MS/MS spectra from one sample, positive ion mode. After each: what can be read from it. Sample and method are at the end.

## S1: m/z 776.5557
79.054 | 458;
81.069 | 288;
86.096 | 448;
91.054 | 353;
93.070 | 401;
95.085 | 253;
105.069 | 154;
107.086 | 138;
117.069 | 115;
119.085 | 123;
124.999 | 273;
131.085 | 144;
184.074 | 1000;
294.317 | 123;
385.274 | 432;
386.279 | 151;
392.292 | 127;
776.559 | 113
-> Best ion formula, uncertain: C45H79NO7P+. Class: Glycerophospholipids. Retention time: 7.4 min.
Assigned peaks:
- m/z 79.054 C6H7+
- m/z 81.069 C6H9+
- m/z 86.096 C5H12N+
- m/z 91.054 C7H7+
- m/z 93.070 C7H9+
- m/z 95.085 C7H11+
- m/z 105.069 C8H9+
- m/z 107.086 C8H11+
- m/z 117.069 C9H9+
- m/z 119.085 C9H11+
- m/z 131.085 C10H11+
- m/z 294.317 C20H40N+
- m/z 776.559 precursor

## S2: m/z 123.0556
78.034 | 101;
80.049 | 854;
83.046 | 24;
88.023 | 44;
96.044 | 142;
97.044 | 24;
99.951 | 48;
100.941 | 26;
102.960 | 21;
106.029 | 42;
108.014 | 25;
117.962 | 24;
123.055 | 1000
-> [M+H]+ of C6H6N2O, probably Nicotinamide, NC(=O)c1cccnc1. Class: Pyridines and derivatives. A better scan would help confirm this. Retention time: 9.4 min.
Candidates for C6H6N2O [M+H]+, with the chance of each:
- Nicotinamide, NC(=O)c1cccnc1 0.89
- none of these 0.11
Assigned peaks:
- m/z 78.034 C5H4N+ (loss of CH3NO)
- m/z 80.049 C5H6N+ (loss of HNCO)
- m/z 96.044 C5H6NO+ (loss of HCN)
- m/z 106.029 C6H4NO+ (loss of NH3)
- m/z 123.055 precursor

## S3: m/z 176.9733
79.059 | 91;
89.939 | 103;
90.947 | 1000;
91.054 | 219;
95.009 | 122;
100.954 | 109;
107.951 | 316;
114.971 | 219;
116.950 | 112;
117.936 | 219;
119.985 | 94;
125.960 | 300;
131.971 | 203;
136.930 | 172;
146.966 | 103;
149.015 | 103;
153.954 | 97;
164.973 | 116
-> Reads as inorganic or metal-containing ion. A better scan would help confirm this. Retention time: 9.9 min.

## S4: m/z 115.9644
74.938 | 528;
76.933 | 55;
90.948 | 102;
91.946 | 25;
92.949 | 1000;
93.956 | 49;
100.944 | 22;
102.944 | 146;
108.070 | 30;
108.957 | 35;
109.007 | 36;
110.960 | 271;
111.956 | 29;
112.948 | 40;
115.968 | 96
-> Reads as inorganic or metal-containing ion. Retention time: 9.0 min.

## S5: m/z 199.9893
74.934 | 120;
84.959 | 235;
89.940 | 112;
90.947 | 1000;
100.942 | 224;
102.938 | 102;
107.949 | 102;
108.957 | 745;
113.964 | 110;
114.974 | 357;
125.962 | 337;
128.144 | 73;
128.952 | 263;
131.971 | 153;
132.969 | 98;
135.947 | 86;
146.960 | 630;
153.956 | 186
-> Reads as inorganic or metal-containing ion. Retention time: 9.5 min.

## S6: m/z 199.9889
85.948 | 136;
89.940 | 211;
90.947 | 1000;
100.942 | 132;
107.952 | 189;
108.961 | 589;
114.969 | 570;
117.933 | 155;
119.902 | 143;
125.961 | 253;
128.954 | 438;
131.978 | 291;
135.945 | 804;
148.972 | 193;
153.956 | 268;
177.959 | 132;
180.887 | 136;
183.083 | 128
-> Reads as inorganic or metal-containing ion. Retention time: 10.4 min.

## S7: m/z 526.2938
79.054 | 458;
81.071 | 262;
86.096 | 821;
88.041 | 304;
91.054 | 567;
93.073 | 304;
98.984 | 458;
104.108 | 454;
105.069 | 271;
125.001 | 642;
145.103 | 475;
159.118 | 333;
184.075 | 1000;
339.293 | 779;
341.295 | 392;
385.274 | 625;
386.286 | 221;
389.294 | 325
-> Best ion formula, uncertain: C27H45NO7P+. The call may need more than this one scan. Retention time: 8.9 min.
Assigned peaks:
- m/z 79.054 C6H7+
- m/z 81.071 C6H9+
- m/z 86.096 C5H12N+
- m/z 91.054 C7H7+
- m/z 98.984 H4O4P+
- m/z 105.069 C8H9+
- m/z 159.118 C12H15+
- m/z 385.274 C25H37O3+

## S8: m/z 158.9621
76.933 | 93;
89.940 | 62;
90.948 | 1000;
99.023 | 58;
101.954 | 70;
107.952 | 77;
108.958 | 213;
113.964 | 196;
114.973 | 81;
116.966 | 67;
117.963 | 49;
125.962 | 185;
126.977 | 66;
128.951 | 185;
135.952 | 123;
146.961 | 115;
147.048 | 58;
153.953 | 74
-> Reads as inorganic or metal-containing ion. A better scan would help confirm this. Retention time: 9.4 min.

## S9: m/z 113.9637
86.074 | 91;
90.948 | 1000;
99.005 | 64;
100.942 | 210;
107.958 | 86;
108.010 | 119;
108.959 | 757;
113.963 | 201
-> Reads as inorganic or metal-containing ion. Retention time: 9.2 min.

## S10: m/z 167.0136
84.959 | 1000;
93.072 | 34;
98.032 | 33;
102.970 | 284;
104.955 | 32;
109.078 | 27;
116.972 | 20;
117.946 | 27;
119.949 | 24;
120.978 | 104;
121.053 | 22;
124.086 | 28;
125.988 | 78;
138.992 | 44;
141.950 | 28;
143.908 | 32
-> Reads as inorganic or metal-containing ion. Retention time: 9.2 min.

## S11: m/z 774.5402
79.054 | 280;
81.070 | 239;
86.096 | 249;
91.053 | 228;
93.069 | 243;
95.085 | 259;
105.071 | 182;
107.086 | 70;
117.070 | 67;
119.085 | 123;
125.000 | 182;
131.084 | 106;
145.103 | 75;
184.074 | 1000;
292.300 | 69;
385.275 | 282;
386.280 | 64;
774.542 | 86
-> Best ion formula, uncertain: C45H77NO7P+. Class: Glycerophospholipids. Retention time: 6.4 min.
Assigned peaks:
- m/z 79.054 C6H7+
- m/z 81.070 C6H9+
- m/z 86.096 C5H12N+
- m/z 91.053 C7H7+
- m/z 93.069 C7H9+
- m/z 95.085 C7H11+
- m/z 105.071 C8H9+
- m/z 107.086 C8H11+
- m/z 117.070 C9H9+
- m/z 119.085 C9H11+
- m/z 292.300 C20H38N+
- m/z 385.275 C25H37O3+
- m/z 774.542 precursor

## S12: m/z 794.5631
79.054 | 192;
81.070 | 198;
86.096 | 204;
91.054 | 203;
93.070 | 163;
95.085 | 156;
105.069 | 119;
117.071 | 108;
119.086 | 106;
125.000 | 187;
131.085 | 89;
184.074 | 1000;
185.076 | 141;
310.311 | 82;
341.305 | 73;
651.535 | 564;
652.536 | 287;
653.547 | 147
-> Composition C45H81NO8P+; not identified further. Class: Glycerophospholipids. A better scan would help confirm this. Retention time: 7.2 min.
Assigned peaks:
- m/z 79.054 C6H7+
- m/z 81.070 C6H9+
- m/z 86.096 C5H12N+
- m/z 91.054 C7H7+
- m/z 93.070 C7H9+
- m/z 95.085 C7H11+
- m/z 105.069 C8H9+
- m/z 117.071 C9H9+
- m/z 119.086 C9H11+
- m/z 131.085 C10H11+
- m/z 310.311 C20H40NO+
- m/z 341.305 C21H41O3+

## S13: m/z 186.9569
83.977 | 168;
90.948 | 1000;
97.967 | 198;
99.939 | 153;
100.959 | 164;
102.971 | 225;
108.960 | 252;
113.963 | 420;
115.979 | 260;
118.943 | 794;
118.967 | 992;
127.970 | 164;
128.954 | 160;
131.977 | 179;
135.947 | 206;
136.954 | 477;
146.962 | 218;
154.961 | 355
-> Reads as inorganic or metal-containing ion. A better scan would help confirm this. Retention time: 10.0 min.

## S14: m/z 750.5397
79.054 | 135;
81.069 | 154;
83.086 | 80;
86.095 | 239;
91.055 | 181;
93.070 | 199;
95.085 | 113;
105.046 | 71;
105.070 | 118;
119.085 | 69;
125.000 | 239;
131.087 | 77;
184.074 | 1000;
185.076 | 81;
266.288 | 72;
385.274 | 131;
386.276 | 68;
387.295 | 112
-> Best ion formula, uncertain: C43H77NO7P+. Class: Glycerophospholipids. Retention time: 7.7 min.
Assigned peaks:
- m/z 79.054 C6H7+
- m/z 81.069 C6H9+
- m/z 83.086 C6H11+
- m/z 86.095 C5H12N+
- m/z 91.055 C7H7+
- m/z 93.070 C7H9+
- m/z 95.085 C7H11+
- m/z 105.070 C8H9+
- m/z 119.085 C9H11+

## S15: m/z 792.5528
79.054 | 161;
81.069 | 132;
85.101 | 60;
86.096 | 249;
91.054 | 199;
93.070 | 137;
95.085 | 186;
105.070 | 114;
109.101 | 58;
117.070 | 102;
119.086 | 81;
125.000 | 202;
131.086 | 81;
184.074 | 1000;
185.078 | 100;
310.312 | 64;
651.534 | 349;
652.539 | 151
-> Best ion formula, uncertain: C45H79NO8P+. A better scan would help confirm this. Retention time: 6.9 min.
Assigned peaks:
- m/z 79.054 C6H7+
- m/z 81.069 C6H9+
- m/z 85.101 C6H13+
- m/z 86.096 C5H12N+
- m/z 91.054 C7H7+
- m/z 93.070 C7H9+
- m/z 95.085 C7H11+
- m/z 105.070 C8H9+
- m/z 109.101 C8H13+
- m/z 117.070 C9H9+
- m/z 119.086 C9H11+
- m/z 131.086 C10H11+
- m/z 310.312 C20H40NO+
- m/z 651.534 C43H71O4+

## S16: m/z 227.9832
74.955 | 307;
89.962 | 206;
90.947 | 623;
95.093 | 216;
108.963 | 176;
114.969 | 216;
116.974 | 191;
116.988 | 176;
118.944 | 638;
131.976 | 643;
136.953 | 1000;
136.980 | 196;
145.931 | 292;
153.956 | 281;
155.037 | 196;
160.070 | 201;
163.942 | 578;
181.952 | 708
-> Reads as inorganic or metal-containing ion. A better scan would help confirm this. Retention time: 9.4 min.

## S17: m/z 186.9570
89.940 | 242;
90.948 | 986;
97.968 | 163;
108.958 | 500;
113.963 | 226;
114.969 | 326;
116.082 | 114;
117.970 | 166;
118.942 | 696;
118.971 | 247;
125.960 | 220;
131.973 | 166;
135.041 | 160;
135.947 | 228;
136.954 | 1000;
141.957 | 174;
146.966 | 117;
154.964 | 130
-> Reads as inorganic or metal-containing ion. Retention time: 9.5 min.

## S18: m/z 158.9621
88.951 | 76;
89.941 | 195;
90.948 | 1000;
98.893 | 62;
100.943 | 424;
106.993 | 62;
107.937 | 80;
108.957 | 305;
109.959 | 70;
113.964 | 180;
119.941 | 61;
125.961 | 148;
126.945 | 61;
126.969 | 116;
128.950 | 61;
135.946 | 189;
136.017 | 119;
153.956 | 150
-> Reads as inorganic or metal-containing ion. Retention time: 10.0 min.

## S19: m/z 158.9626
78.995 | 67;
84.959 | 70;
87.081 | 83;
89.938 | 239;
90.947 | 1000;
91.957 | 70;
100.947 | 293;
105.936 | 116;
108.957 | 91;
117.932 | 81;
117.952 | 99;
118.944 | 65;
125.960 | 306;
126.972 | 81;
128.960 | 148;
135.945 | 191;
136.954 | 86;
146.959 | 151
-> Reads as inorganic or metal-containing ion. Retention time: 10.5 min.

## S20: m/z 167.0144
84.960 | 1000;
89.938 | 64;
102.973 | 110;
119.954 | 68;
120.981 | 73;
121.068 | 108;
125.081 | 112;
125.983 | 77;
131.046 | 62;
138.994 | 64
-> Reads as inorganic or metal-containing ion. Retention time: 10.4 min.

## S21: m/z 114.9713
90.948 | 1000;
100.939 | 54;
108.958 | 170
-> Reads as inorganic or metal-containing ion. A better scan would help confirm this. Retention time: 9.8 min.

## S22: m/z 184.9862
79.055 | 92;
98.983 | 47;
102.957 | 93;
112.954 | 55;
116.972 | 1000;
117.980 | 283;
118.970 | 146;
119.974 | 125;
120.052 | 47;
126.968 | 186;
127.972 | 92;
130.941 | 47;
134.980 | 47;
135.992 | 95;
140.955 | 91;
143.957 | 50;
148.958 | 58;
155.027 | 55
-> Reads as inorganic or metal-containing ion. Retention time: 8.8 min.

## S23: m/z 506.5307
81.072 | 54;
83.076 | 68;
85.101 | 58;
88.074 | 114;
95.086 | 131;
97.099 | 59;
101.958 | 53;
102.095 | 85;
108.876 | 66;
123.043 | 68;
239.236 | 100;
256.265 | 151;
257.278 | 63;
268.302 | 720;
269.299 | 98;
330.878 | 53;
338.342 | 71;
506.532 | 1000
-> C34H68NO+; most likely C34H67NO as [M+H]+. No structure assigned. A better scan would help confirm this. Retention time: 6.9 min.
Candidates, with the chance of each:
- N-[(Z)-octadec-9-enyl]hexadecanamide, CCCCCCCCC=CCCCCCCCCNC(=O)CCCCCCCCCCCCCCC as [M+H]+ 0.35
- N-[(2S,3R)-3-hydroxyoctadecan-2-yl]hexadecanamide, CCCCCCCCCCCCCCCC(=O)NC(C)C(O)CCCCCCCCCCCCCCC as [M+H-H2O]+ 0.03
- N-octadec-1-enylhexadecanamide, CCCCCCCCCCCCCCCCC=CNC(=O)CCCCCCCCCCCCCCC as [M+H]+ 0.03
- none of these 0.59
Assigned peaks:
- m/z 85.101 C6H13+
- m/z 88.074 C4H10NO+
- m/z 95.086 C7H11+
- m/z 239.236 C16H31O+
- m/z 256.265 C16H34NO+
- m/z 268.302 C18H38N+
- m/z 338.342 C22H44NO+
- m/z 506.532 precursor

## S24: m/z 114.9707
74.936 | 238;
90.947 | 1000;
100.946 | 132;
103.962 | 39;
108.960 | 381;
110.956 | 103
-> Reads as inorganic or metal-containing ion. A better scan would help confirm this. Retention time: 9.6 min.

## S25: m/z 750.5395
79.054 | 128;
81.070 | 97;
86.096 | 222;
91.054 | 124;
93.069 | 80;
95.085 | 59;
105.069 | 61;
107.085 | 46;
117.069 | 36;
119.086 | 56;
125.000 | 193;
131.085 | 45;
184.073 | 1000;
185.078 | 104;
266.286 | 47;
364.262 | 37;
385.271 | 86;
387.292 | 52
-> Best ion formula, uncertain: C43H77NO7P+. Class: Glycerophospholipids. Retention time: 6.7 min.
Assigned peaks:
- m/z 79.054 C6H7+
- m/z 81.070 C6H9+
- m/z 86.096 C5H12N+
- m/z 91.054 C7H7+
- m/z 93.069 C7H9+
- m/z 95.085 C7H11+
- m/z 105.069 C8H9+
- m/z 107.085 C8H11+
- m/z 119.086 C9H11+
- m/z 131.085 C10H11+
- m/z 266.286 C18H36N+

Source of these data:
Species: Mus musculus
MS platform: maXis
This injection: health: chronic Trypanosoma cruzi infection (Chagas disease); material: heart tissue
Study: Heart sections from Trypanosoma cruzi-infected mice
